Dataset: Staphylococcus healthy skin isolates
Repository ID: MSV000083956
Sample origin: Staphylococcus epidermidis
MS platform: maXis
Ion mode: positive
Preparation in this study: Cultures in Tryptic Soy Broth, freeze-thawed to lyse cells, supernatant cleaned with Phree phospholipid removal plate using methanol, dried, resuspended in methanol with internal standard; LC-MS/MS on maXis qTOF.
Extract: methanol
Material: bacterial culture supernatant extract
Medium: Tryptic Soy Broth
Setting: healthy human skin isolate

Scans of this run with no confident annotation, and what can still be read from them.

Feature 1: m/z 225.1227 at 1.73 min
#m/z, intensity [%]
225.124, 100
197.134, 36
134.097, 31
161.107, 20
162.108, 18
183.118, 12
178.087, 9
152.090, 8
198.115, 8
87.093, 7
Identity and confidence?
Tentative composition C11H17N2O3+. A better scan would help confirm this.

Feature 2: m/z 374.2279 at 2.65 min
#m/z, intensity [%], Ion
243.132, 100, C11H19N2O4+
244.167, 64, 
217.133, 60, 
374.227, 54, C17H32N3O6+ (precursor)
233.165, 50, C14H21N2O+
106.050, 46, C3H8NO3+
215.139, 46, C10H19N2O3+
261.152, 39, 
116.069, 38, 
233.094, 36, 
Identity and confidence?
C17H32N3O6+; most likely C17H31N3O6 as [M+H]+. No structure assigned. A better scan would help confirm this.

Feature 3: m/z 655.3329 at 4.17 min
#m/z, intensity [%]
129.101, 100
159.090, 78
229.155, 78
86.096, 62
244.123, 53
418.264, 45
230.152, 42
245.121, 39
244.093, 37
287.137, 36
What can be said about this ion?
By mass alone: 86.096 C5H12N+.

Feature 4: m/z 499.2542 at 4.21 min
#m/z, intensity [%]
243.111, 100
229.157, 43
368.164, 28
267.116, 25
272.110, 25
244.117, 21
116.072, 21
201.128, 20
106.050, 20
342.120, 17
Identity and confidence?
By mass alone: 116.072 C5H10NO2+.

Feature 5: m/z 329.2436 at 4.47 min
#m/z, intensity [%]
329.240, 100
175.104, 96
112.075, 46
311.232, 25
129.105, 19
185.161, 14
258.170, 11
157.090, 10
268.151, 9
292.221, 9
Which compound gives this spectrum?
Tentative composition C17H33N2O4+. A better scan would help confirm this.

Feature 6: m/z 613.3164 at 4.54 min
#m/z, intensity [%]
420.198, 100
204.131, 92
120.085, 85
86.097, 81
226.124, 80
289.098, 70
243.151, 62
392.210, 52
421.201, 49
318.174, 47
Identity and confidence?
By mass alone: 86.097 C5H12N+.

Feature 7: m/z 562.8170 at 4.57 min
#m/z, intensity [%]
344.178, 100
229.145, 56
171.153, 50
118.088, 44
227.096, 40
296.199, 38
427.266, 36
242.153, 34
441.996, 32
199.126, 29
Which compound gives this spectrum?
Not annotated.

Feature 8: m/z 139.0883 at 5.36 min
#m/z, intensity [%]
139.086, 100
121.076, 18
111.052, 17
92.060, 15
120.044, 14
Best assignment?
Tentative composition C7H11N2O+.

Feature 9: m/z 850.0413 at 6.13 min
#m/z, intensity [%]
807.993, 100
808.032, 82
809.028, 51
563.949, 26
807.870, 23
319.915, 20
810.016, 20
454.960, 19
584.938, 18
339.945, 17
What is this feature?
Neutral losses: C2H2O to 808.032, C3H6 to 807.993.

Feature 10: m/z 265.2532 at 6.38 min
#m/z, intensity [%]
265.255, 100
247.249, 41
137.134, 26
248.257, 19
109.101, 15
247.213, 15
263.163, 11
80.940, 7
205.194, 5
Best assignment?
Tentative composition C18H33O+. Another ion of the same compound would help confirm this.

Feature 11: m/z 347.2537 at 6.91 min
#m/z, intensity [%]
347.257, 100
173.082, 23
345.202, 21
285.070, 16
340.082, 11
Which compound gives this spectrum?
Tentative composition C20H36NaO3+. Another ion of the same compound would help confirm this.

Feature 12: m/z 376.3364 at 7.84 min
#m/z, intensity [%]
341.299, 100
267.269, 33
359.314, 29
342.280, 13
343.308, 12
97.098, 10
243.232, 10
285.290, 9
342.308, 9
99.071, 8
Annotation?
Ion formula C21H46NO4+; adduct and structure open. A better scan would help confirm this.

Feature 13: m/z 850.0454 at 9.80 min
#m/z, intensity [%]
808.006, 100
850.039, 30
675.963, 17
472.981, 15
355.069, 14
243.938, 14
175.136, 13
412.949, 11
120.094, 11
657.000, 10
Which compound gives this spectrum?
Neutral losses: C3H6 to 808.006.

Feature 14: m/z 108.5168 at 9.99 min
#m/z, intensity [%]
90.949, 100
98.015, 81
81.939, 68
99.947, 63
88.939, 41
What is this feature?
Reads as inorganic or metal-containing ion. A better scan would help confirm this.
